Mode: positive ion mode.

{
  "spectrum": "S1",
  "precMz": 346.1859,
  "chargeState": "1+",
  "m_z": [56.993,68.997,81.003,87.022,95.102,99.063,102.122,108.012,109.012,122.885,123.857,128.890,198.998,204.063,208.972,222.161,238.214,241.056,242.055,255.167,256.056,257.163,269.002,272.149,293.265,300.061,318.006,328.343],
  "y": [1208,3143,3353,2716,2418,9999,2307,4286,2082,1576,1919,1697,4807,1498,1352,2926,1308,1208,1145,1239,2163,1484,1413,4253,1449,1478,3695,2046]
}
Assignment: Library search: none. Formula: undetermined. RT = 123 s

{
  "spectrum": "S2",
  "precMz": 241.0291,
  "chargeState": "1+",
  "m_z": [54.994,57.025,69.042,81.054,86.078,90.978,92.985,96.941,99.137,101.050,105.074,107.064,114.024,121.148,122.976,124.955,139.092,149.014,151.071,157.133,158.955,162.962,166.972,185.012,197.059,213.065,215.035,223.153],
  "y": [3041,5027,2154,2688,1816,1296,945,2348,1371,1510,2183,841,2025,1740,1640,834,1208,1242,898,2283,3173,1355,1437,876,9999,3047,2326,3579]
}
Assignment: Best ion formula, uncertain: C12H10NaO2S+. This ion alone may not settle the call. Much of the strong signal is not assigned to this ion. RT = 123 s

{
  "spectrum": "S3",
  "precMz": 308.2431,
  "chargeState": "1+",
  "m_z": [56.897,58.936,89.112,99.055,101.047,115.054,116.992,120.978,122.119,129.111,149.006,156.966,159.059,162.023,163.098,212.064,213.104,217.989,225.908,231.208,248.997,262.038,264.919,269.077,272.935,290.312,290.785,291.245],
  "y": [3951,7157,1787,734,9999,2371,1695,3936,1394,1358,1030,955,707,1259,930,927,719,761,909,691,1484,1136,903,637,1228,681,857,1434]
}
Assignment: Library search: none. Formula: undetermined. RT = 123 s

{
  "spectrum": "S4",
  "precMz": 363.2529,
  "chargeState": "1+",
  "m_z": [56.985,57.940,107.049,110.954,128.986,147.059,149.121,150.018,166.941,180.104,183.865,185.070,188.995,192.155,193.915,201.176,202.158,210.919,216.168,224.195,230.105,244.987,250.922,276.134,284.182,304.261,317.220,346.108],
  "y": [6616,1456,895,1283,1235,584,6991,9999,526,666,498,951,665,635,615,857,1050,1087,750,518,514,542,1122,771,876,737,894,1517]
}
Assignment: Best ion formula, uncertain: C22H35O4+. Much of the strong signal is not assigned to this ion. RT = 123 s

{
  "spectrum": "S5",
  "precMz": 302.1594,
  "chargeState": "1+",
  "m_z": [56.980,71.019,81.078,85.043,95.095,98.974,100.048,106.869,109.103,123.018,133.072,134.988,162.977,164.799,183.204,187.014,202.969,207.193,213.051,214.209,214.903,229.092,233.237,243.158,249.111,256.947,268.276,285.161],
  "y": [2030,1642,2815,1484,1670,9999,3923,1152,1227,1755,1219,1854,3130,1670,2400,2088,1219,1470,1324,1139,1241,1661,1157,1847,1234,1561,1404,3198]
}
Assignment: Best ion formula, uncertain: C14H24NO6+. A better scan would help confirm this. Much of the strong signal is not assigned to this ion. RT = 125 s

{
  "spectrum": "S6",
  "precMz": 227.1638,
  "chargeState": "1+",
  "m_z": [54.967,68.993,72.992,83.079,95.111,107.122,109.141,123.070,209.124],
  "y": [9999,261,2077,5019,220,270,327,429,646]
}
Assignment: Best ion formula, uncertain: C13H23O3+. A better scan would help confirm this. Much of the strong signal is not assigned to this ion. RT = 123 s

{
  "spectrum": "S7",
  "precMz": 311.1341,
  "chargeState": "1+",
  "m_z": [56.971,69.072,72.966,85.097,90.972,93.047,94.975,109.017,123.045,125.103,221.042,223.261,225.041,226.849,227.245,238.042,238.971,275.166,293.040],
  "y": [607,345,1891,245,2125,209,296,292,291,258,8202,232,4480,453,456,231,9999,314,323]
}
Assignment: Likely siloxane background ion. A better scan would help confirm this. RT = 124 s

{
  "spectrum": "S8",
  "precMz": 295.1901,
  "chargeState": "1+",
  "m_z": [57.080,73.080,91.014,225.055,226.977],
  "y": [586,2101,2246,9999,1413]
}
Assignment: Likely siloxane background ion. A better scan would help confirm this. RT = 123 s

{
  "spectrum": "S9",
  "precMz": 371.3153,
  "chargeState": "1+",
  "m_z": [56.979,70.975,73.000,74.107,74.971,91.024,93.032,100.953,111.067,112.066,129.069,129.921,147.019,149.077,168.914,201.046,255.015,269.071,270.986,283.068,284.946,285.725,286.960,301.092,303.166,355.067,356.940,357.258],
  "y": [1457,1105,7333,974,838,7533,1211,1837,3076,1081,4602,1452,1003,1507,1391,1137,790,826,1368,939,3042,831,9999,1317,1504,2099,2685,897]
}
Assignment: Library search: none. Formula: undetermined. RT = 124 s

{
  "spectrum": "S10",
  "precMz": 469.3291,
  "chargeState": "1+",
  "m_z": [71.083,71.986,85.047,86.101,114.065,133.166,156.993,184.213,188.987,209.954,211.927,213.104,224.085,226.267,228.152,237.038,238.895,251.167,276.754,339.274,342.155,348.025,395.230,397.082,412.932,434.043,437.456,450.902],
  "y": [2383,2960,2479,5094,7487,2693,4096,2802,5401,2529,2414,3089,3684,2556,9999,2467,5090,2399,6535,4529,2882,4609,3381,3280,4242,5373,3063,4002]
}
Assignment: Best ion formula, uncertain: C28H46NaO4+. This ion alone may not settle the call. Much of the strong signal is not assigned to this ion. RT = 123 s

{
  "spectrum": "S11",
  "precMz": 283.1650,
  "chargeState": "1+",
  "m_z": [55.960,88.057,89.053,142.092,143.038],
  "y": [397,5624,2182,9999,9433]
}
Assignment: Best ion formula, uncertain: C14H23N2O4+. A better scan would help confirm this. Much of the strong signal is not assigned to this ion. RT = 122 s

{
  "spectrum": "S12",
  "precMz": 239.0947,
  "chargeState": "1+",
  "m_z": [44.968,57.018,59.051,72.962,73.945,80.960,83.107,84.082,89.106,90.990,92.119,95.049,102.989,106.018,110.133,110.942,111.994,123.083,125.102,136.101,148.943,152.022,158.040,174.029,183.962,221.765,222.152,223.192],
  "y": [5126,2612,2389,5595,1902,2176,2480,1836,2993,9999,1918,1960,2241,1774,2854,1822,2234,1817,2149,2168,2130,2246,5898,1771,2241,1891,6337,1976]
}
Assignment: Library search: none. Formula: undetermined. RT = 124 s

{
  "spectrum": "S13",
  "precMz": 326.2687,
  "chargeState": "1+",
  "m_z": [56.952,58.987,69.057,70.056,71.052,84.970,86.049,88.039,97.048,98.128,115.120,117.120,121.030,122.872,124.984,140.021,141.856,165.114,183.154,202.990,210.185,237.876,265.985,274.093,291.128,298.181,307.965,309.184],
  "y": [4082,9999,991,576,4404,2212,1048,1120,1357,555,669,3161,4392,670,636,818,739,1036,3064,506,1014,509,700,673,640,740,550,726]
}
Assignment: Best ion formula, uncertain: C19H36NO3+. A better scan would help confirm this. Much of the strong signal is not assigned to this ion. RT = 124 s

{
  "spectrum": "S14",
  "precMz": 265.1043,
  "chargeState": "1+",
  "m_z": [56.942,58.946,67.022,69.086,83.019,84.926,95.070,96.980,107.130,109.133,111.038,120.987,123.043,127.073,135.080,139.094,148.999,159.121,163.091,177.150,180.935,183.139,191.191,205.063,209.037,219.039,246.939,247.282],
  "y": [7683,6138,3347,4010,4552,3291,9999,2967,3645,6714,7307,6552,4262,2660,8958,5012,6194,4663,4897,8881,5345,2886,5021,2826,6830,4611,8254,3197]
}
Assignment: Best ion formula, uncertain: C12H18NaO5+. This ion alone may not settle the call. Much of the strong signal is not assigned to this ion. RT = 125 s

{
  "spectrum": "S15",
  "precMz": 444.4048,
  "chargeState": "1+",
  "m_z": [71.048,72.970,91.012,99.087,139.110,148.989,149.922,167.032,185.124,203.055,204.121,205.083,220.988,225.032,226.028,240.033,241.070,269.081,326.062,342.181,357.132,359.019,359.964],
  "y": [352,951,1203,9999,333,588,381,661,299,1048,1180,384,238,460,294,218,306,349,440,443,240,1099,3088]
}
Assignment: Best ion formula, uncertain: C26H54NO4+. Much of the strong signal is not assigned to this ion. RT = 123 s

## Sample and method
Source: Homo sapiens
MS platform: Orbitrap Eclipse
Study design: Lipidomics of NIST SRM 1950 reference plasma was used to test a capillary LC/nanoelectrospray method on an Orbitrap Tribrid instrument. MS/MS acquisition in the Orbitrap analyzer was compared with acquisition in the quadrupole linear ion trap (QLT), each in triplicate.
Method: MS/MS in quadrupole linear ion trap
Material: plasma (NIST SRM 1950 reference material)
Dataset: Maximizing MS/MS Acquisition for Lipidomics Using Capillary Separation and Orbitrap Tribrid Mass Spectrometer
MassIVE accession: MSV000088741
